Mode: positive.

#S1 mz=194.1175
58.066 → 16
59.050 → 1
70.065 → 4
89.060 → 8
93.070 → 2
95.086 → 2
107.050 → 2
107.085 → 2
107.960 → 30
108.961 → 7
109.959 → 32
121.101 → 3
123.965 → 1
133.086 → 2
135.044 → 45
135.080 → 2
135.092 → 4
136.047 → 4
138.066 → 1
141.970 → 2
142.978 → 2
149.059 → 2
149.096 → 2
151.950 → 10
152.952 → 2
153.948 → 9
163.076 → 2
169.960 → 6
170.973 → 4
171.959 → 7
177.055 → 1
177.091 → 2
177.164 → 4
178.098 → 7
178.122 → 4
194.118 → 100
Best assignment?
Ion C11H16NO2+, likely [M+H]+ of C11H15NO2; structure open. Retention time: 1.2 min.

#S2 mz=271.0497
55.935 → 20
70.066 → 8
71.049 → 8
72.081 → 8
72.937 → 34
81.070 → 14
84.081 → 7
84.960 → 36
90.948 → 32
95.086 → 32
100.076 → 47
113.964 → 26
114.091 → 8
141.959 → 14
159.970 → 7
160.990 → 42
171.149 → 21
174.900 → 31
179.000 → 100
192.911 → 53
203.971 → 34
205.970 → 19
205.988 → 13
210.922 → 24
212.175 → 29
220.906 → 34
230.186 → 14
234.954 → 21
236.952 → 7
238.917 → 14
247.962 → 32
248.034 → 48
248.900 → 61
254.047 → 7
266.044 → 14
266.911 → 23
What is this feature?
Reads as iron adduct ion (FeC7H20N2O3Cl+). Estimated probability 0.78. Retention time: 1.2 min.

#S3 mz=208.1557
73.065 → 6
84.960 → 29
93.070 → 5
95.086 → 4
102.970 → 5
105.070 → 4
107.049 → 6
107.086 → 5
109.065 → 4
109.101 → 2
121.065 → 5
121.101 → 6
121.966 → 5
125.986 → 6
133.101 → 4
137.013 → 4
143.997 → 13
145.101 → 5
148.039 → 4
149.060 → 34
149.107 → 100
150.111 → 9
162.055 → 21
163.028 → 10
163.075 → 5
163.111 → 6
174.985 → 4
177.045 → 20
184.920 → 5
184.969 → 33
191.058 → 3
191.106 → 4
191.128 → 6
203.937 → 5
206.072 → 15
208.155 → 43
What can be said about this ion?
Tentative composition C10H18N5+. This spectrum alone may not be enough to confirm it. Retention time: 1.2 min.

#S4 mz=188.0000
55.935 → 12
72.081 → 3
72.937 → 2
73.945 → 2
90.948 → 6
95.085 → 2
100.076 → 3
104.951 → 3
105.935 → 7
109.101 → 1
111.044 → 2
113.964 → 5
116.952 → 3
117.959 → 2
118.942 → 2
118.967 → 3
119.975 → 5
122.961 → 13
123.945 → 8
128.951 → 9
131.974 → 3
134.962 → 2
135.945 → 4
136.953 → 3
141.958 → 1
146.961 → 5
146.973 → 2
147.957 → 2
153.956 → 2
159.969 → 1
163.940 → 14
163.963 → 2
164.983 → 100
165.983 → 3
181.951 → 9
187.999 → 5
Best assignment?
Likely inorganic or metal-containing ion. Estimated probability 0.80. Retention time: 1.3 min.

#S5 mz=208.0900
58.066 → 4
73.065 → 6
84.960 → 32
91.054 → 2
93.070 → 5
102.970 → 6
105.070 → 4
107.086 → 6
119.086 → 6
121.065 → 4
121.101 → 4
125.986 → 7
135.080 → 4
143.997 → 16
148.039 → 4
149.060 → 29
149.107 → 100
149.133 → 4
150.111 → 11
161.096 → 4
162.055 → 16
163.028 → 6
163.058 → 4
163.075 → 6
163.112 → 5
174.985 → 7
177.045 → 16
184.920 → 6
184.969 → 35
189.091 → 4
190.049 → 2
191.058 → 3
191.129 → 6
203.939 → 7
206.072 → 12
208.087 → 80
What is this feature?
Low-mass fragments fit 149.107 C9H13N2+, 119.086 C9H11+, 107.086 C8H11+, 93.070 C7H9+. Retention time: 1.3 min.

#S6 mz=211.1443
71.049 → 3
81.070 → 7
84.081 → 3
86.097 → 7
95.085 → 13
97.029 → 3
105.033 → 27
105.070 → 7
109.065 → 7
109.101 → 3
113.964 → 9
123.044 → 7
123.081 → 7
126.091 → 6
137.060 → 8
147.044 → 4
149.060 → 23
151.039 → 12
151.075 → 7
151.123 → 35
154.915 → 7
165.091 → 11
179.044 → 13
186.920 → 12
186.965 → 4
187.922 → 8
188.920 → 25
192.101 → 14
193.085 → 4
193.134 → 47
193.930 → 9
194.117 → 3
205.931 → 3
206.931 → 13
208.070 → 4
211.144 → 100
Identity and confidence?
Tentative composition C11H19N2O2+. A better scan would help confirm this. Estimated probability 0.76. Retention time: 1.3 min.
Fragment ions: 71.049 C4H7O+ loss of C7H12N2O; 81.070 C6H9+ loss of C5H10N2O2; 84.081 C5H10N+ loss of C6H9NO2; 86.097 C5H12N+ loss of C6H7NO2; 95.085 C7H11+ loss of C4H8N2O2; 97.029 C5H5O2+ loss of C6H14N2; 105.033 C7H5O+ loss of C4H14N2O; 105.070 C8H9+ loss of C3H10N2O2; 109.065 C7H9O+ loss of C4H10N2O; 109.101 C8H13+ loss of C3H6N2O2; 123.044 C7H7O2+ loss of C4H12N2; 123.081 C8H11O+ loss of C3H8N2O; 126.091 C7H12NO+ loss of C4H7NO; 137.060 C8H9O2+ loss of C3H10N2; 151.075 C9H11O2+ loss of C2H8N2; 151.123 C9H15N2+ loss of C2H4O2; 165.091 C10H13O2+ loss of CH6N2; 193.134 C11H17N2O+ loss of H2O; 194.117 C11H16NO2+ loss of NH3; 211.144 precursor

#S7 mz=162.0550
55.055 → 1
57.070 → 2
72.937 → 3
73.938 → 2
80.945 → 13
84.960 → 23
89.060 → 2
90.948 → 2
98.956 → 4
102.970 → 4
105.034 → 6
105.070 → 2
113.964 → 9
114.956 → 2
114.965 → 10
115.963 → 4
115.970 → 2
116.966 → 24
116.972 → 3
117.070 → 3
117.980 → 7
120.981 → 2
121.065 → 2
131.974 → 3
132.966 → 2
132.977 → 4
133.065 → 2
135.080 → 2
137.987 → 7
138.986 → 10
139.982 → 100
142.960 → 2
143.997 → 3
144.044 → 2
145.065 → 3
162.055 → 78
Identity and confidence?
Tentative composition C9H8NO2+. Possibly formed in the source. Much of the strong signal is not assigned to this ion. Retention time: 1.2 min.

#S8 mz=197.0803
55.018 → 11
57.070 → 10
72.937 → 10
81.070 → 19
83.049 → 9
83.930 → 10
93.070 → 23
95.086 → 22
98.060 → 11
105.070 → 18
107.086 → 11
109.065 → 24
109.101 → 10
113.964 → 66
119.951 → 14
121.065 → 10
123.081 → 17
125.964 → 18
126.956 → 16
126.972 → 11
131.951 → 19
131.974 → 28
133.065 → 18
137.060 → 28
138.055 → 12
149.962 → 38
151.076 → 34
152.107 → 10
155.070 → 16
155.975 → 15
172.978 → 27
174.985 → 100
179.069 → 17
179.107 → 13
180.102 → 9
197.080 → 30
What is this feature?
Tentative composition C10H13O4+. Much of the strong signal is not assigned to this ion. Retention time: 1.3 min.

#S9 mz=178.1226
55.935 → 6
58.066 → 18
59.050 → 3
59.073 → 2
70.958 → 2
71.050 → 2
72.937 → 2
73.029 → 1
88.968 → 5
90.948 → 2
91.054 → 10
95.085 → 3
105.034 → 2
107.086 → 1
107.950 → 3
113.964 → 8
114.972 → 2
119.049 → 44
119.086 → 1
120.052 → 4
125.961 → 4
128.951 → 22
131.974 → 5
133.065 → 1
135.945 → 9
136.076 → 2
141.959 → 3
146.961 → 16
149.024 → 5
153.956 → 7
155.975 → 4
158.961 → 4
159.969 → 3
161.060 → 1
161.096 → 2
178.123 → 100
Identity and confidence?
[M]+ of C11H16NO; best candidate, uncertain: trimethyl(phenacyl)azanium, C[N+](C)(C)CC(=O)c1ccccc1. Retention time: 1.2 min.

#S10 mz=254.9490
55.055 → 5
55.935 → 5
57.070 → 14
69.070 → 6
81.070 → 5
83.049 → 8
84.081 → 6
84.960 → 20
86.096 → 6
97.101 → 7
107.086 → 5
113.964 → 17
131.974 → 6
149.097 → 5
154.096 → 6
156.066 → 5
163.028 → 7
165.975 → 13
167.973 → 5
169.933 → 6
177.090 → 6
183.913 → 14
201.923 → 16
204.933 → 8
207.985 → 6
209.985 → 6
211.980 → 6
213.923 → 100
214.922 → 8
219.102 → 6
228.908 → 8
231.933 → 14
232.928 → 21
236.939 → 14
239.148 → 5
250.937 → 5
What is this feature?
Tentative composition C7H6Cl3N2O2+. Estimated probability 0.72. Retention time: 1.2 min.
Fragment ions: 84.960 CH3Cl2+ loss of C6H3ClN2O2; 169.933 C4H3Cl3N+ loss of C3H3NO2; 183.913 C4HCl3NO+ loss of C3H5NO; 201.923 C4H3Cl3NO2+ loss of C3H3N; 204.933 C3H4Cl3N2O2+ loss of C4H2; 213.923 C5H3Cl3NO2+ loss of C2H3N; 236.939 C7H4Cl3N2O+ loss of H2O

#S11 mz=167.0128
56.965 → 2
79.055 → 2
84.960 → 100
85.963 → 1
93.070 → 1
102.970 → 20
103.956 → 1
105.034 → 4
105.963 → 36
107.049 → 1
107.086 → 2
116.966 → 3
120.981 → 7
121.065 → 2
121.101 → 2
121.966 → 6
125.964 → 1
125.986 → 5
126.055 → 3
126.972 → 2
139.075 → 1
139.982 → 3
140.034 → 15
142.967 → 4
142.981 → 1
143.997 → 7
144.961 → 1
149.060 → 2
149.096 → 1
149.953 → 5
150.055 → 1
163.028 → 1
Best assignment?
Likely inorganic or metal-containing ion. Estimated probability 0.80. Retention time: 1.2 min.

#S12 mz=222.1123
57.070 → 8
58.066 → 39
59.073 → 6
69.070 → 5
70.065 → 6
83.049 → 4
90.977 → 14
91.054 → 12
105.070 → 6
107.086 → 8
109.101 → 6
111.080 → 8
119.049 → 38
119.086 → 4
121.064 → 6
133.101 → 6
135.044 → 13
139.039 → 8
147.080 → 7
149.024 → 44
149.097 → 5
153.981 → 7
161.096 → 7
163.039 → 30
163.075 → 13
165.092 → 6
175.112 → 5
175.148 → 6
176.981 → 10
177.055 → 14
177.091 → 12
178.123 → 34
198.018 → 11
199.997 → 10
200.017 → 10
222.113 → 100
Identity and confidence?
Ion C12H16NO3+, likely [M+H]+ of C12H15NO3; structure open. A better scan would help confirm this. Estimated probability 0.78. Retention time: 1.3 min.
Fragment ions: 57.070 C4H9+ loss of C8H7NO3; 58.066 C3H8N+ loss of C9H8O3; 69.070 C5H9+ loss of C7H7NO3; 70.065 C4H8N+ loss of C8H8O3; 83.049 C5H7O+ loss of C7H9NO2; 91.054 C7H7+ loss of C5H9NO3; 105.070 C8H9+ loss of C4H7NO3; 107.086 C8H11+ loss of C4H5NO3; 109.101 C8H13+ loss of C4H3NO3; 111.080 C7H11O+ loss of C5H5NO2; 119.049 C8H7O+ loss of C4H9NO2; 119.086 C9H11+ loss of C3H5NO3; 121.064 C8H9O+ loss of C4H7NO2; 133.101 C10H13+ loss of C2H3NO3; 135.044 C8H7O2+ loss of C4H9NO; 139.039 C7H7O3+ loss of C5H9N; 147.080 C10H11O+ loss of C2H5NO2; 149.024 C8H5O3+ loss of C4H11N; 149.097 C10H13O+ loss of C2H3NO2; 161.096 C11H13O+ loss of CH3NO2; 163.039 C9H7O3+ loss of C3H9N; 163.075 C10H11O2+ loss of C2H5NO; 165.092 C10H13O2+ loss of C2H3NO; 177.055 C10H9O3+ loss of C2H7N; 177.091 C11H13O2+ loss of CH3NO; 178.123 C11H16NO+ loss of CO2; 222.113 precursor

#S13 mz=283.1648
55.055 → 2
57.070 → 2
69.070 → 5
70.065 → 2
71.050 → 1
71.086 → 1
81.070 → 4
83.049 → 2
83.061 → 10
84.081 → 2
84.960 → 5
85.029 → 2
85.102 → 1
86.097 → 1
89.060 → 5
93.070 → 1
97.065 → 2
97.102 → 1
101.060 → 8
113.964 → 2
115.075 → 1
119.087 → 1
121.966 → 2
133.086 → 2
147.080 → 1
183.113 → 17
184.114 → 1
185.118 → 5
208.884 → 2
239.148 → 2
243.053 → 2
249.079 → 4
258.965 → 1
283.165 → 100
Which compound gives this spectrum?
Tentative composition C14H23N2O4+. A better scan would help confirm this. Estimated probability 0.64. Retention time: 1.2 min.
Fragment ions: 55.055 C4H7+; 57.070 C4H9+; 69.070 C5H9+; 70.065 C4H8N+; 71.050 C4H7O+; 71.086 C5H11+; 81.070 C6H9+; 83.049 C5H7O+; 83.061 C4H7N2+; 84.081 C5H10N+ loss of C9H13NO4; 85.029 C4H5O2+ loss of C10H18N2O2; 85.102 C6H13+ loss of C8H10N2O4; 86.097 C5H12N+ loss of C9H11NO4; 93.070 C7H9+ loss of C7H14N2O4; 97.065 C6H9O+ loss of C8H14N2O3; 97.102 C7H13+ loss of C7H10N2O4; 101.060 C5H9O2+ loss of C9H14N2O2; 115.075 C6H11O2+ loss of C8H12N2O2; 119.087 C9H11+ loss of C5H12N2O4; 147.080 C10H11O+ loss of C4H12N2O3; 183.113 C9H15N2O2+ loss of C5H8O2; 283.165 precursor

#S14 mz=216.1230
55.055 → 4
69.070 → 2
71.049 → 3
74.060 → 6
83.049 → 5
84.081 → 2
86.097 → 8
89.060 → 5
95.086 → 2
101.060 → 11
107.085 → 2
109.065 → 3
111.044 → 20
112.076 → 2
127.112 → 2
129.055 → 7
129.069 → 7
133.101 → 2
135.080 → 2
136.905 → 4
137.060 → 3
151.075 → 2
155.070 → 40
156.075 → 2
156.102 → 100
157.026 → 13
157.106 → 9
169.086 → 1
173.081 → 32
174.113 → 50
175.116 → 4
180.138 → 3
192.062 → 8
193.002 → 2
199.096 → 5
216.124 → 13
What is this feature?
Ion C10H18NO4+, likely [M+H]+ of C10H17NO4; structure open. Estimated probability 0.86. Retention time: 1.2 min.
Fragment ions: 74.060 C3H8NO+ loss of C7H10O3; 83.049 C5H7O+ loss of C5H11NO3; 86.097 C5H12N+ loss of C5H6O4; 89.060 C4H9O2+ loss of C6H9NO2; 101.060 C5H9O2+ loss of C5H9NO2; 111.044 C6H7O2+ loss of C4H11NO2; 129.055 C6H9O3+ loss of C4H9NO; 155.070 C8H11O3+ loss of C2H7NO; 156.102 C8H14NO2+ loss of C2H4O2; 173.081 C8H13O4+ loss of C2H5N; 174.113 C8H16NO3+ loss of C2H2O; 199.096 C10H15O4+ loss of NH3; 216.124 precursor

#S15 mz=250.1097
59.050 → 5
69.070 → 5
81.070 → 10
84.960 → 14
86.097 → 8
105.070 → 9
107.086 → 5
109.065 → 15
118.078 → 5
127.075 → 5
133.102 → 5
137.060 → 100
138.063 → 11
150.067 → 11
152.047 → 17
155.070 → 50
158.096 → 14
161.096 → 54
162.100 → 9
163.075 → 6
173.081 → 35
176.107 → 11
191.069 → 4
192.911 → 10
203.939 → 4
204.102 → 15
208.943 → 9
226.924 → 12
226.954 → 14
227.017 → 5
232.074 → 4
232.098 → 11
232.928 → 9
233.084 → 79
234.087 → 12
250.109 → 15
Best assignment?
Ion C10H20NO4S+, likely [M+NH4]+ of C10H16O4S; structure open. A better scan would help confirm this. Estimated probability 0.72. Retention time: 1.2 min.
Fragment ions: 59.050 C3H7O+ loss of C7H13NO3S; 69.070 C5H9+ loss of C5H11NO4S; 81.070 C6H9+ loss of C4H11NO4S; 105.070 C8H9+ loss of C2H11NO4S; 107.086 C8H11+ loss of C2H9NO4S; 109.065 C7H9O+ loss of C3H11NO3S; 127.075 C7H11O2+ loss of C3H9NO2S; 133.102 C10H13+ loss of H7NO4S; 137.060 C8H9O2+ loss of C2H11NO2S; 150.067 C9H10O2+•; 155.070 C8H11O3+ loss of C2H9NOS; 163.075 C10H11O2+ loss of H9NO2S; 173.081 C8H13O4+ loss of C2H7NS; 233.084 C10H17O4S+ loss of NH3; 250.109 precursor

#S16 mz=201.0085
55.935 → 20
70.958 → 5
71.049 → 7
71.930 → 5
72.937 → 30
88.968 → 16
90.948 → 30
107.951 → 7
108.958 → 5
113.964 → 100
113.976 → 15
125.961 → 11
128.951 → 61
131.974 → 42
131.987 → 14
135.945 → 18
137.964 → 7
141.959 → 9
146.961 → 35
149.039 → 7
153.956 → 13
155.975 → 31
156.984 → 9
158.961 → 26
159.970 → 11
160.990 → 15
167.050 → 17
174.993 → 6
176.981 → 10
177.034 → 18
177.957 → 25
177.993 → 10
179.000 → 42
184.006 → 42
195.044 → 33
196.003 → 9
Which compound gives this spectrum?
Likely inorganic or metal-containing ion. Estimated probability 0.80. Retention time: 1.2 min.

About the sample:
Source: Rattus norvegicus
Mass spectrometer: Q Exactive
Material: feces
Dataset: ONR RatStudy
